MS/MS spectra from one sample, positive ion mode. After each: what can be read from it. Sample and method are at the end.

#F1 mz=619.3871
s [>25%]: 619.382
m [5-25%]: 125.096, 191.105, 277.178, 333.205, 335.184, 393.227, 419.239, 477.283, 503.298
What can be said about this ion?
Ion formula probably C35H55O9+. A better scan would help confirm this. Eluted at 5.4 min.
Peak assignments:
- 333.205 = C20H29O4+
- 335.184 = C19H27O5+
- 393.227 = C22H33O6+
- 477.283 = C27H41O7+
- 503.298 = C29H43O7+
- 619.382 = C35H55O9+ (precursor)

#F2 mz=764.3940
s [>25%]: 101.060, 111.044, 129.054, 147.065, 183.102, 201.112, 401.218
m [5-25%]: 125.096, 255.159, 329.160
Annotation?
Small ions: 129.054 C6H9O3+, 111.044 C6H7O2+, 101.060 C5H9O2+. Formula: undetermined. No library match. Eluted at 5.4 min.

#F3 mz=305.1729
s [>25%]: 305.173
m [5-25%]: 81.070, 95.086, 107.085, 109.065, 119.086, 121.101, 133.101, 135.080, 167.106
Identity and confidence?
Small ions: 133.101 C10H13+, 119.086 C9H11+, 107.085 C8H11+, 95.086 C7H11+, 81.070 C6H9+. Candidate ion formulas, none certain: C16H26NaO4+, score 0.09. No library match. Eluted at 5.0 min.

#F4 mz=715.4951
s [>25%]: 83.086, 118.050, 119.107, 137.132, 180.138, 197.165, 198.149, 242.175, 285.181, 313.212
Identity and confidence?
Small ions: 137.132 C10H17+, 119.107 C6H15O2+, 118.050 C4H8NO3+, 83.086 C6H11+. Formula: undetermined. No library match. Eluted at 5.1 min.

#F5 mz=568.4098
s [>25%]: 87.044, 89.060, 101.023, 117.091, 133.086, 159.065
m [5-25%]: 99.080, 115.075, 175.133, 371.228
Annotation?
Small ions: 133.086 C6H13O3+, 115.075 C6H11O2+, 101.023 C4H5O3+, 99.080 C6H11O+, 89.060 C4H9O2+, 87.044 C4H7O2+. Possible markers: 133.086 (polyethylene glycol unit), 89.060 (polyethylene glycol unit). Formula: undetermined. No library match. Eluted at 6.8 min.

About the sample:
Source given for the study: Homo sapiens
Acquired on: Q Exactive
Study design: Surface swabs from homes were collected with ethanol-moistened swabs and extracted with ethanol to characterise the chemistry of the indoor human habitat. Runs are swab samples from surfaces plus solvent blanks.
Sample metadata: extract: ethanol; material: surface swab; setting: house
Title: Homechem LCMS data
Keywords: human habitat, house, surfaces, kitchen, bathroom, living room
